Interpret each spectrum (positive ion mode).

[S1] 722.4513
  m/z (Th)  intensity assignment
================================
   114.092         10 C6H12NO+
   220.157          4 C10H22NO4+
   308.205          8 C14H30NO6+
   352.233         15 C16H34NO7+
   353.236          3
   396.260         11 C18H38NO8+
   397.263          3
   440.288         13 C20H42NO9+
   484.317          4
   722.453        100 precursor
Annotation: Ion formula probably C32H68NO16+. Another ion of the same compound would help confirm this. (p = 0.51). RT 3.8 min.

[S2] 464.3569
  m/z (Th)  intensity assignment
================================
   132.102          9 C6H14NO2+
   226.215          9 C14H28NO+
   270.243         60 C16H32NO2+
   271.246         10
   314.267        100 C18H36NO3+
   315.271         20
   358.295         41 C20H40NO4+
   402.319         23 C22H44NO5+
   403.325         14
   446.348         23 C24H48NO6+
Annotation: Ion C24H50NO7+, likely [M+H]+ of C24H49NO7; structure open. (p = 0.89). RT 7.1 min.
Chance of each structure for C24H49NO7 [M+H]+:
  CCCCCCCCCCCC(=O)N(CCOCCOCCO)CCOCCOCCO (in silico) (22%)
  other (78%)

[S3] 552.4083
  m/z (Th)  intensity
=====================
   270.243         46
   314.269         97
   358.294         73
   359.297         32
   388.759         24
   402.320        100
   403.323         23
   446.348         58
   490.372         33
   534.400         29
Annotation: Mass differences fit H2O to 534.400. Formula candidates: C32H58NO4S+ 0.18. RT 7.1 min.

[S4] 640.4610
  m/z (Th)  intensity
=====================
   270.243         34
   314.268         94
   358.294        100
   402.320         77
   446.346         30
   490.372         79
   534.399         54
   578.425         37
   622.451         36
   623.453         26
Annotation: Mass differences fit H2O to 622.451. Formula candidates: C36H66NO6S+ 0.18. RT 7.1 min.

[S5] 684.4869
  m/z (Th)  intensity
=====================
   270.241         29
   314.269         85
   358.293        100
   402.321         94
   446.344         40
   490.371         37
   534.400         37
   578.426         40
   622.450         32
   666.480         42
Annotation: Mass differences fit H2O to 666.480. Formula candidates: C41H66NO7+ 0.09. RT 7.1 min.

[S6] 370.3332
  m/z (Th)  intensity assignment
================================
   106.087        100 C4H12NO2+
   107.087          6
   135.117          4  C10H15+
   309.278         62 C20H37O2+
   310.283         10
   311.289          5
   324.328          5 C21H42NO+
   352.320         26 C22H42NO2+
   353.326          7
   370.330          8 precursor
Annotation: Probably FA 18:1 amide of diethanolamine, C22H43NO3, as [M+H]+. (p = 0.71). RT 9.0 min.

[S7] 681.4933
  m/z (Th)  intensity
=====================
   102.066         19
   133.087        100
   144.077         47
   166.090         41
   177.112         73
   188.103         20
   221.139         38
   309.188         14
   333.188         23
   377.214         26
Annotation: Unknown. RT 10.8 min.

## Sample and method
Study organism: Homo sapiens
Mass spectrometer: maXis
Health: no asthma
Material: child mattress dust
Dataset: Mattress Dust
Keywords: asthma
